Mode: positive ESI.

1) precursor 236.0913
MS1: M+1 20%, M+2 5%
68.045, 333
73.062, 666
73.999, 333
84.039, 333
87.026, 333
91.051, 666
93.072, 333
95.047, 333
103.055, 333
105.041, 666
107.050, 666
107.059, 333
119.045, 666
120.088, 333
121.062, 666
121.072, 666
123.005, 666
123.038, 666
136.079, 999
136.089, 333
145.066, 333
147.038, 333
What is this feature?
Composition C12H14NO4+; not identified further. Another ion of the same compound would help confirm this. Much of the strong signal is not assigned to this ion. Retention time: 223 s.

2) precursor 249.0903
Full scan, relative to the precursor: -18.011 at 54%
45.031, 313
56.049, 783 <C3H6N+>
58.993, 157
68.049, 313 <C4H6N+>
72.080, 783 <C4H10N+>
74.056, 157
76.023, 157 <C2H6NS+>
76.037, 157
81.054, 157
86.000, 157
86.007, 313
88.022, 313 <C3H6NS+>
88.075, 470 <C4H10NO+>
97.012, 313 <C5H5S+>
102.036, 313 <C4H8NS+>
114.039, 999
114.055, 622 <C5H8NO2+>
116.007, 313
144.012, 313 <C5H6NO2S+>
144.022, 313
146.062, 626
162.030, 313
Which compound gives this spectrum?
Best ion formula, uncertain: C9H17N2O4S+. A better scan would help confirm this. Retention time: 223 s.

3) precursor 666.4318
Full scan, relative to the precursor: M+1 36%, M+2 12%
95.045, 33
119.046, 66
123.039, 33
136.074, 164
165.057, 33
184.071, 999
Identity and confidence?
Composition C33H65NO10P+; not identified further. A better scan would help confirm this. Retention time: 223 s.

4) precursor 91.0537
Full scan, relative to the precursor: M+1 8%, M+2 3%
41.037, 204 <C3H5+ loss of C4H2>
41.043, 102
63.018, 102
65.039, 999 <C5H5+ loss of C2H2>
91.055, 510 <C7H7+ precursor>
Identity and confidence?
Composition C7H7+; not identified further. A better scan would help confirm this. Retention time: 224 s.

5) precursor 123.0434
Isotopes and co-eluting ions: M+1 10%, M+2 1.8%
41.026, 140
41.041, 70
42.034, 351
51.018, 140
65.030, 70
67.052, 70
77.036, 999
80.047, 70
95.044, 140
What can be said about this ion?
Composition C7H7O2+; not identified further. May be an in-source fragment. Retention time: 224 s.

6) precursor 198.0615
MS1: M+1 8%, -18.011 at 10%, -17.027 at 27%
43.030, 65
45.032, 32
55.027, 32
68.012, 65 <C3H2NO+>
69.011, 97
70.065, 65 <C4H8N+>
74.930, 161
82.040, 97 <C3H4N3+>
84.056, 65 <C3H6N3+>
86.034, 129
94.039, 65 <C4H4N3+>
95.025, 129 <C4H3N2O+>
100.081, 65
107.034, 97 <C4H3N4+ loss of C2H5NO3>
108.013, 65
109.052, 189
110.038, 161
112.049, 161
137.045, 999 <C5H5N4O+ loss of CH3NO2>
163.028, 97
180.045, 129
180.059, 129
Which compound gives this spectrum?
Best ion formula, uncertain: C6H8N5O3+. This spectrum alone may not be enough to confirm it. Retention time: 224 s.
Chance of each structure for C6H7N5O3 [M+H]+: CN1C(=O)NC2=NNC=NC2(O)C1=O: 24% | 2-amino-4-hydroxy-9-methyl-1H-purine-6,8-dione, CN1C(=O)N=C2C(=O)NC(N)=NC21O: 3% | none of these: 73%

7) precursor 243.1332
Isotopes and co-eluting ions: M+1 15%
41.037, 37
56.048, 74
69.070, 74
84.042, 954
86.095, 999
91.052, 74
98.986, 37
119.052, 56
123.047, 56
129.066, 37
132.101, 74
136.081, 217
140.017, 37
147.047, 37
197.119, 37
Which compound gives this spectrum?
Composition C11H19N2O4+; not identified further. A better scan would help confirm this. Much of the strong signal is not assigned to this ion. Retention time: 224 s.

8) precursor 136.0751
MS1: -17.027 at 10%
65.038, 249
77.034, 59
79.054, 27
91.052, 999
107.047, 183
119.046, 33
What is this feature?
Composition C8H10NO+; not identified further. A better scan would help confirm this. Much of the strong signal is not assigned to this ion. Retention time: 224 s.

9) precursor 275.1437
56.046, 39
58.994, 58 <C2H3S+>
67.052, 39
69.074, 39
70.063, 39
84.044, 152 <C4H6NO+>
86.005, 58 <C3H4NS+>
86.096, 999 <C5H12N+>
91.052, 39
93.071, 78 <C7H9+>
97.006, 58
97.019, 58
97.063, 58
102.053, 39
109.101, 39
116.069, 39
132.012, 97 <C4H6NO2S+>
135.081, 78 <C9H11O+>
146.116, 78
154.126, 97
184.134, 58 <C10H18NO2+ loss of C2H5NOS>
212.108, 136
Identity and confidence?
Best ion formula, uncertain: C12H23N2O3S+. A better scan would help confirm this. Retention time: 225 s.

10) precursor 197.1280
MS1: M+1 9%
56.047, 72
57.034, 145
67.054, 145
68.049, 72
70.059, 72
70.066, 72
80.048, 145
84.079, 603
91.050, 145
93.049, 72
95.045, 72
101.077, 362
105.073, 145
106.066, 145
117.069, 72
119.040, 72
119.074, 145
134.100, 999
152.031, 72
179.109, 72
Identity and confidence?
Best ion formula, uncertain: C10H17N2O2+. Much of the strong signal is not assigned to this ion. Retention time: 225 s.

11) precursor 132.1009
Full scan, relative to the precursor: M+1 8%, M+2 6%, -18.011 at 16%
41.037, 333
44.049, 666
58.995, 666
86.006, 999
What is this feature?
Composition C6H14NO2+; not identified further. Much of the strong signal is not assigned to this ion. Retention time: 226 s.

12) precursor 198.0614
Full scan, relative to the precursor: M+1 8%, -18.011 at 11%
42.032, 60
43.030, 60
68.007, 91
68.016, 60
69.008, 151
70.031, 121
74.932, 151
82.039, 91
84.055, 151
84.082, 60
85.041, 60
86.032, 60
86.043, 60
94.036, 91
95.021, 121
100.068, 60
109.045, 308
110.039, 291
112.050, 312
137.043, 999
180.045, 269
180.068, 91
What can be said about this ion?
Best ion formula, uncertain: C6H8N5O3+. This spectrum alone may not be enough to confirm it. Much of the strong signal is not assigned to this ion. Retention time: 226 s.

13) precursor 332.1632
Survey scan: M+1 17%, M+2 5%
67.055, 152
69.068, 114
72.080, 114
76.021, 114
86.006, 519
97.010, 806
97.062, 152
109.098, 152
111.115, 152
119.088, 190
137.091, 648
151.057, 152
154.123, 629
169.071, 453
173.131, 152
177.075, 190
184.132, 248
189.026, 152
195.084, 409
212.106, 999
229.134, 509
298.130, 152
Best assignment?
By mass alone: 72.080 C4H10N+, 67.055 C5H7+. Formula candidates: C14H26N3O4S+ (score 0.14, explains 76%). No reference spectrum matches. Retention time: 226 s.

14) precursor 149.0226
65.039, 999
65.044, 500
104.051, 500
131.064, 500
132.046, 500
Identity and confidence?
Best ion formula, uncertain: C8H5O3+. Much of the strong signal is not assigned to this ion. Retention time: 227 s.

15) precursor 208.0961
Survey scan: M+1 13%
59.048, 144 <C3H7O+>
67.035, 144
68.049, 144 <C4H6N+>
74.023, 144 <C2H4NO2+>
75.023, 144
84.991, 144 <C3HO3+>
87.006, 144
91.054, 999 <C7H7+>
98.060, 144 <C5H8NO+>
103.063, 144
107.045, 287
118.059, 144
119.049, 431 <C8H7O+ loss of C3H7NO2>
120.079, 431
120.083, 144
124.078, 144
136.081, 431
138.093, 144
144.059, 144
Identity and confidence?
Best ion formula, uncertain: C11H14NO3+. Retention time: 227 s.

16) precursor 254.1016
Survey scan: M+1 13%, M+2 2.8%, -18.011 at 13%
91.054, 157 <C7H7+>
119.052, 155
120.082, 66 <C8H10N+>
123.042, 101
136.076, 999 <C8H10NO+>
147.047, 27
165.057, 49
Annotation?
[M+H]+ of C12H15NO5; best candidate, uncertain: N-Lactoyl-tyrosine (N-Lac-Tyr), CC(O)C(=O)NC(Cc1ccc(O)cc1)C(=O)O. Retention time: 227 s.
Chance of each structure for C12H15NO5 [M+H]+: N-Lactoyl-tyrosine (N-Lac-Tyr), CC(O)C(=O)NC(Cc1ccc(O)cc1)C(=O)O: 67% | none of these: 33%

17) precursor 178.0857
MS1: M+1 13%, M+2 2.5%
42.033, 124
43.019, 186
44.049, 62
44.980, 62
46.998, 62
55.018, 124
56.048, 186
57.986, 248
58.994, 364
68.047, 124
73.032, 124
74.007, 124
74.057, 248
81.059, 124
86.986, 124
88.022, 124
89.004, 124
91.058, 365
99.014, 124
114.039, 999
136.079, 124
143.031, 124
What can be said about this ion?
Best ion formula, uncertain: C10H12NO2+. Much of the strong signal is not assigned to this ion. Retention time: 227 s.

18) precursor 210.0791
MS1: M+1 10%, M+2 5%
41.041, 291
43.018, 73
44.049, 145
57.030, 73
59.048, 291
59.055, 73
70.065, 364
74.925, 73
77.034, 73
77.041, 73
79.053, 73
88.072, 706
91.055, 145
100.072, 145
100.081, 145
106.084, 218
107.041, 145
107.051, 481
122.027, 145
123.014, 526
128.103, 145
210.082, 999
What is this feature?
By mass alone: 91.055 C7H7+, 70.065 C4H8N+, 59.048 C3H7O+, 44.049 C2H6N+, 43.018 C2H3O+. No formula scored well. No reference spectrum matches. Retention time: 228 s.

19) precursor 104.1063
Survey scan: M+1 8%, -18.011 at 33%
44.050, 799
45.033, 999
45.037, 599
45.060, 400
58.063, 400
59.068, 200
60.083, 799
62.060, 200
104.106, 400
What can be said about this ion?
Losses from the precursor: C3H6 to 62.060, C2H6O to 58.063, C3H9N to 45.033. By mass alone: 62.060 C2H8NO+, 45.033 C2H5O+, 44.050 C2H6N+. No formula scored well. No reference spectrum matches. Retention time: 229 s.

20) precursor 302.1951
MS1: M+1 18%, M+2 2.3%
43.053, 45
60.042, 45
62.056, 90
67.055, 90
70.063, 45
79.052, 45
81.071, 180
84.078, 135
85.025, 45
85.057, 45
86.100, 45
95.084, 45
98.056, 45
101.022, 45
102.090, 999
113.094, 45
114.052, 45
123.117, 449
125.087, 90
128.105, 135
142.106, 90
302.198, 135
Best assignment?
Best ion formula, uncertain: C15H28NO5+. This spectrum alone may not be enough to confirm it. Retention time: 229 s.

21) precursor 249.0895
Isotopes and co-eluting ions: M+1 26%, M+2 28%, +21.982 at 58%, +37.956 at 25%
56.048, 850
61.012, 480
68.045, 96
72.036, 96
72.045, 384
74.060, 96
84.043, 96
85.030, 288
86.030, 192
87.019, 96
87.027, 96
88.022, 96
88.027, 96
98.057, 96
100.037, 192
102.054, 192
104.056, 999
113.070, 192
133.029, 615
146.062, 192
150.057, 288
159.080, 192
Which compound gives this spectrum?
By mass alone: 102.054 C4H8NO2+, 74.060 C3H8NO+, 72.045 C3H6NO+. No formula scored well. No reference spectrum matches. Retention time: 230 s.

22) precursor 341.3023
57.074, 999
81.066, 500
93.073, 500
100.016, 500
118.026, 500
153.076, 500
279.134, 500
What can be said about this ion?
Best ion formula, uncertain: C21H41O3+. A better scan would help confirm this. Much of the strong signal is not assigned to this ion. Retention time: 230 s.

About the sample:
Organism: Homo sapiens
Mass spectrometer: ABI Sciex 6600 TripleTOF
Study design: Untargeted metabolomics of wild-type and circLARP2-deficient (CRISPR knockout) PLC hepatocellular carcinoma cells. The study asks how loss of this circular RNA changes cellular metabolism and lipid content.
Material: Cultured cells
Genotype: wild type
Strain: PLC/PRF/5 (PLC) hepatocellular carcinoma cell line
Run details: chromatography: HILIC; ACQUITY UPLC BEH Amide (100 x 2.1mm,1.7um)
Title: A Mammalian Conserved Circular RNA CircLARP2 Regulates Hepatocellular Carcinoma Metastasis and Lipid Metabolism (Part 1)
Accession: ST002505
